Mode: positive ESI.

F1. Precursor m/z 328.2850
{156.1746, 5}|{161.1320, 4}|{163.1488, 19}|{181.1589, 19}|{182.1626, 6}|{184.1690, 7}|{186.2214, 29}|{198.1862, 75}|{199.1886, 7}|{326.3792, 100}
Likely formula C19H37NO3 ([M+H]+, ion C19H38NO3+). (p = 0.71). Observed at 3.8 min.
Assigned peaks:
156.1746 = C10H22N+ loss of C9H16O3
163.1488 = C12H19+ loss of C7H19NO3
181.1589 = C12H21O+ loss of C7H17NO2
184.1690 = C11H22NO+ loss of C8H16O2
186.2214 = C12H28N+ loss of C7H10O3
198.1862 = C12H24NO+ loss of C7H14O2

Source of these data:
Acquired on: maXis
Sample metadata: run type: standard; method: LC-MS/MS, maXis Q-ToF, positive mode; material: synthetic acyl ester mixture with fatty acid C7:0
Title: Synthetic mixtures of acyl esters
